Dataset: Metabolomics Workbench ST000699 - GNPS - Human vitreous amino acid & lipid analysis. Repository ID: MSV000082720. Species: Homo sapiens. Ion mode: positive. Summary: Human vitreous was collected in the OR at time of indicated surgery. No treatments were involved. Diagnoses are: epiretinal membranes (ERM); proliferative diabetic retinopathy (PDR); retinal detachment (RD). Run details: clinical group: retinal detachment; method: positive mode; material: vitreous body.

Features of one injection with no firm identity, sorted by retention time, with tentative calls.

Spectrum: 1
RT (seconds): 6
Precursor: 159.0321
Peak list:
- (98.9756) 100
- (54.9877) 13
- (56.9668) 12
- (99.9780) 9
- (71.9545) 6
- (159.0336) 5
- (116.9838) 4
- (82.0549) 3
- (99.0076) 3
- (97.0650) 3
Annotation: Likely inorganic or metal-containing ion. (p = 0.80)

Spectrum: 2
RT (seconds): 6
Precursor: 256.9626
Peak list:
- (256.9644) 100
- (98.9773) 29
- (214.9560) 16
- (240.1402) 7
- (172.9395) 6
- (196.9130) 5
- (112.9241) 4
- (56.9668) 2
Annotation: Likely inorganic or metal-containing ion. (p = 0.80)

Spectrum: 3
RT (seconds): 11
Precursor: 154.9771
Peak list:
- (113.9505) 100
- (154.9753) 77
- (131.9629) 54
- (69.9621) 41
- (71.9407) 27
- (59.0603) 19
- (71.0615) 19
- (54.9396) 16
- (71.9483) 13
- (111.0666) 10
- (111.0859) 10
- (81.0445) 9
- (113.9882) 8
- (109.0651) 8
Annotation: Likely inorganic or metal-containing ion. (p = 0.80)

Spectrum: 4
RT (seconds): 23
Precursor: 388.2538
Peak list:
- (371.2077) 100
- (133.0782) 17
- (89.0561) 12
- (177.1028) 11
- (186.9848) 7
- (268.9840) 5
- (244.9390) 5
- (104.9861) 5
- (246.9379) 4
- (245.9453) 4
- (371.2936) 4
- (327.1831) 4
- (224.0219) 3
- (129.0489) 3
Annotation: Tentative composition C16H38NO9+. A better scan would help confirm this. Much of the strong signal is not assigned to this ion.

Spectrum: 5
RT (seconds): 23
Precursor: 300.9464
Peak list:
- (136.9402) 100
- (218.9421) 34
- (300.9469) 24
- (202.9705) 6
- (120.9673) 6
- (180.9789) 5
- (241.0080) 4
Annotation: Likely inorganic or metal-containing ion. (p = 0.80)

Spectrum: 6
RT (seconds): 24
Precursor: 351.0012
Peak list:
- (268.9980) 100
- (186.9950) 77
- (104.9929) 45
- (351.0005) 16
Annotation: Likely salt cluster ion: C8H12O8Na5+. (p = 0.88)

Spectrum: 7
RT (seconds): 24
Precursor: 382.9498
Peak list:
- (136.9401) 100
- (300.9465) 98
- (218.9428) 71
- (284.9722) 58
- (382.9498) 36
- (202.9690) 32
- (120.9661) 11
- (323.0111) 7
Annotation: Likely inorganic or metal-containing ion. (p = 0.80)

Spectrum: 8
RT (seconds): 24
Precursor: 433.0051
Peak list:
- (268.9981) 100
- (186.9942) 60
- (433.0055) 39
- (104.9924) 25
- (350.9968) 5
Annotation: Likely salt cluster ion: C10H15O10Na6+. (p = 0.83)

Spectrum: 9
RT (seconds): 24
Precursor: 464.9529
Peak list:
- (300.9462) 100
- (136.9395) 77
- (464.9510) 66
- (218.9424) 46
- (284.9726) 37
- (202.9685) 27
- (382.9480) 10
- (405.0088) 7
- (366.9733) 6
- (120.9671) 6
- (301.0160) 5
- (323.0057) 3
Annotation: Likely inorganic or metal-containing ion. (p = 0.80)

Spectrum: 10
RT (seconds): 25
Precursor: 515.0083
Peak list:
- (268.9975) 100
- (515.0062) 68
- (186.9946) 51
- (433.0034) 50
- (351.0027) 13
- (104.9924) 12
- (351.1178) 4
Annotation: Likely salt cluster ion: C12H18O12Na7+. (p = 0.92)

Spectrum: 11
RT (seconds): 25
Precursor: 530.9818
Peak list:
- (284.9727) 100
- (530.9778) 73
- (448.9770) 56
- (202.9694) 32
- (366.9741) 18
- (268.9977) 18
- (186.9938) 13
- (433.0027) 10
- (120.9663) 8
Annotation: Likely inorganic or metal-containing ion. (p = 0.80)

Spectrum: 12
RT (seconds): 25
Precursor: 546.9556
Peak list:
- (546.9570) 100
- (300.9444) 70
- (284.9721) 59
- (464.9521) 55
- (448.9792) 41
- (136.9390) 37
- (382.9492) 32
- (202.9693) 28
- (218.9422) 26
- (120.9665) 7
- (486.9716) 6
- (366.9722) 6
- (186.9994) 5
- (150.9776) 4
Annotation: Likely inorganic or metal-containing ion. (p = 0.80)

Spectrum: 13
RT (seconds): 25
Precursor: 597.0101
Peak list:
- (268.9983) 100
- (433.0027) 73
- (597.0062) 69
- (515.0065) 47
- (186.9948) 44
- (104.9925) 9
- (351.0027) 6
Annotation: Likely salt cluster ion: C14H21O14Na8+. (p = 0.87)

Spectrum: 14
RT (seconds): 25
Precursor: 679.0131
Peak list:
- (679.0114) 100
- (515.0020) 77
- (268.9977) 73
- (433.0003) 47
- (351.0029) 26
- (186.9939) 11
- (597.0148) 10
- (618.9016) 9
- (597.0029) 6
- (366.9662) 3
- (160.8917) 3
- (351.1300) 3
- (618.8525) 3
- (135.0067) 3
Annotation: Likely salt cluster ion: C16H24O16Na9+. (p = 0.87)

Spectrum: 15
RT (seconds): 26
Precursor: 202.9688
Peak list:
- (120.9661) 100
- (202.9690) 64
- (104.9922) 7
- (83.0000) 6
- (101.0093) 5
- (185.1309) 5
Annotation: Likely salt cluster ion: C4H6O4Na2K+. (p = 0.97)

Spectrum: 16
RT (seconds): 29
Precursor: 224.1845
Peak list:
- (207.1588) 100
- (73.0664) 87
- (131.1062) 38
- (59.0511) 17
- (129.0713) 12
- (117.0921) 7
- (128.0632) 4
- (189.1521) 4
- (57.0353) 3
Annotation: Likely formula C10H22O4 ([M+NH4]+, ion C10H26NO4+). A better scan would help confirm this. (p = 0.91).
Candidates for C10H22O4 [M+NH4]+, with the chance of each: COCC(C)OCC(C)OCC(C)O 10% | 1-[1-(2-methoxypropoxy)propan-2-yloxy]propan-2-ol, COC(C)COCC(C)OCC(C)O 4% | 1-[2-(2-methoxypropoxy)propoxy]propan-2-ol, COC(C)COC(C)COCC(C)O 3% | not listed 83%
Peak assignments: m/z 117.0921 C6H13O2+ (loss of C4H13NO2) | m/z 131.1062 C7H15O2+ (loss of C3H11NO2) | m/z 207.1588 C10H23O4+ (loss of NH3)

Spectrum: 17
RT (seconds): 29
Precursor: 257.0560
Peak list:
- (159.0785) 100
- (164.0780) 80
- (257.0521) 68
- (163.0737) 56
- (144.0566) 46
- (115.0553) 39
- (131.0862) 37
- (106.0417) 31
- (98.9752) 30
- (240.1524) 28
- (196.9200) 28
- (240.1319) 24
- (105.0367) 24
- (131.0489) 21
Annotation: Mass differences fit H3PO4 to 159.0785. Low-mass fragments fit 115.0553 C9H7+.

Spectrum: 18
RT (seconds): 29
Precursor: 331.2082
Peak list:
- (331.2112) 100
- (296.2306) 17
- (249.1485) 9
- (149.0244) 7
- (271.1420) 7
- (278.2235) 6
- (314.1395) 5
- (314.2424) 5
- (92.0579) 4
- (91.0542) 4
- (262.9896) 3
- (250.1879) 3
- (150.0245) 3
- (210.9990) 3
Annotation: Low-mass fragments fit 91.0542 C7H7+. Possible markers: 91.0542 (benzyl or tropylium).

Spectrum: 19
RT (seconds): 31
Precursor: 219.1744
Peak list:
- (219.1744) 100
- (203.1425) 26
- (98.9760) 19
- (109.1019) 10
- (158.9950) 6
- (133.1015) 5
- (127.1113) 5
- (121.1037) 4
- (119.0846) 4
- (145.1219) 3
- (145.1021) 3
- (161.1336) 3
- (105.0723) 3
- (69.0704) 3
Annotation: Likely formula C15H22O ([M+H]+, ion C15H23O+). (p = 0.76).
Candidates for C15H22O [M+H]+, with the chance of each: 3,5-Di-tert-butylbenzaldehyde, CC(C)(C)c1cc(C=O)cc(C(C)(C)C)c1 39% | not listed 61%
Peak assignments: m/z 69.0704 C5H9+ (loss of C10H14O) | m/z 109.1019 C8H13+ (loss of C7H10O) | m/z 127.1113 C8H15O+ (loss of C7H8) | m/z 133.1015 C10H13+ (loss of C5H10O) | m/z 145.1021 C11H13+ (loss of C4H10O) | m/z 161.1336 C12H17+ (loss of C3H6O) | m/z 203.1425 C14H19O+ (loss of CH4) | m/z 219.1744 precursor

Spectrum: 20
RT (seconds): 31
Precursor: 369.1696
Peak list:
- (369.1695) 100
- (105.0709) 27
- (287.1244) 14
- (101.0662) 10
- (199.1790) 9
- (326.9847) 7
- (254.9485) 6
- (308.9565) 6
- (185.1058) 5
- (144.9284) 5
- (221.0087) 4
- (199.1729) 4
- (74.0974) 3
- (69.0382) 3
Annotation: Tentative composition C22H25O5+. This ion alone may not settle the call.

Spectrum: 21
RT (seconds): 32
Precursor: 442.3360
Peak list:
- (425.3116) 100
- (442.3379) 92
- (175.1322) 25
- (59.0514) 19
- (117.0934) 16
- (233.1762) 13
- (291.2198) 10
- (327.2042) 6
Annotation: Likely PPG (7), CC(O)COC(C)COC(C)COC(C)COC(C)COC(C)COC(C)CO or a close isomer (C21H44O8, [M+NH4]+). Class: Organooxygen compounds. (p = 0.78).
Candidates for C21H44O8 [M+NH4]+, with the chance of each: PPG (7), CC(O)COC(C)COC(C)COC(C)COC(C)COC(C)COC(C)CO 41% | CC(O)COCC(C)OCC(C)OCC(C)OCC(C)OCC(C)OCC(C)O 7% | OCCCOCCCOCCCOCCCOCCCOCCCOCCCO 6% | not listed 46%
Peak assignments: m/z 175.1322 C9H19O3+ | m/z 233.1762 C12H25O4+ | m/z 425.3116 C21H45O8+ (loss of NH3) | m/z 442.3379 precursor

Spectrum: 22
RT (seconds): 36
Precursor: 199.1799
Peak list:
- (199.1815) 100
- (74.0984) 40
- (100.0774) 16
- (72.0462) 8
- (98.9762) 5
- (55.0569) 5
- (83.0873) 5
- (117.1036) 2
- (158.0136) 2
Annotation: Composition C11H23N2O+; not identified further. A better scan would help confirm this.

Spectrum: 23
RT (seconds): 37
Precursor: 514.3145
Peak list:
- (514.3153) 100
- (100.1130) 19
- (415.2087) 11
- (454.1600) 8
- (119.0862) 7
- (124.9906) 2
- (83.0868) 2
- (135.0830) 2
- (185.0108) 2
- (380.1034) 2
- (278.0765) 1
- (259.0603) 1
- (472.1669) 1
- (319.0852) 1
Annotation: Low-mass fragments fit 119.0862 C9H11+, 100.1130 C6H14N+.

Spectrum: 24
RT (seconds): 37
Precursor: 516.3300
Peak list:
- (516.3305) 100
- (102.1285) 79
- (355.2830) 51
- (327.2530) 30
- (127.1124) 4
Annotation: Low-mass fragments fit 102.1285 C6H16N+. Tentative formulas, best first: C30H46NO6+ (87% of fragment height).

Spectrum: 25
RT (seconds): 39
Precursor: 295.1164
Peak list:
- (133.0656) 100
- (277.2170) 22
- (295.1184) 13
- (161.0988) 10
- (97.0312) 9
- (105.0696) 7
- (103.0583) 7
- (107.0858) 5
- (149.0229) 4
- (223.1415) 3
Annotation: Composition C15H19O6+; not identified further. A better scan would help confirm this. (p = 0.93).
Peak assignments: m/z 105.0696 C8H9+ (loss of C7H10O6) | m/z 107.0858 C8H11+ (loss of C7H8O6) | m/z 133.0656 C9H9O+ (loss of C6H10O5) | m/z 295.1184 precursor

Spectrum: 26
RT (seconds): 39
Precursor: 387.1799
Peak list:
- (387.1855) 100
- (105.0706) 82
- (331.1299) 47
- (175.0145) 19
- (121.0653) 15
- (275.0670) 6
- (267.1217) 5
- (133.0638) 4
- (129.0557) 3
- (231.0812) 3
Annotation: Low-mass fragments fit 121.0653 C8H9O+, 105.0706 C8H9+.

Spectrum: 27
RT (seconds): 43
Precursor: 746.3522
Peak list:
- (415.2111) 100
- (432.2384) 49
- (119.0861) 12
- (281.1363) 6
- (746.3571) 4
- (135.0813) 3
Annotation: Low-mass fragments fit 119.0861 C9H11+. Tentative formulas, best first: C43H56NO6S2+ (100% of fragment height).

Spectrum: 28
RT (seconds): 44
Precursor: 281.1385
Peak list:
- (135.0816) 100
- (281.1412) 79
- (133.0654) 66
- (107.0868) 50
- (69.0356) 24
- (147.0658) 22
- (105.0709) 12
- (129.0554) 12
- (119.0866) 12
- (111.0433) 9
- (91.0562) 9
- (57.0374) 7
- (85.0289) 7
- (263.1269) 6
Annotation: Mass differences fit C6H10O4 to 135.0816, C6H10O5 to 119.0866. Low-mass fragments fit 135.0816 C9H11O+, 129.0554 C6H9O3+, 119.0866 C9H11+, 105.0709 C8H9+, 85.0289 C4H5O2+.

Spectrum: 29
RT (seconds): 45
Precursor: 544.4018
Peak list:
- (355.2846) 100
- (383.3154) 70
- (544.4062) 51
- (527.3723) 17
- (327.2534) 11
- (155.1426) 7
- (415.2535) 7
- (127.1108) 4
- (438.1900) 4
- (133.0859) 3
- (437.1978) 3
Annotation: Tentative formulas, best first: C33H54NO5+ (63% of fragment height).
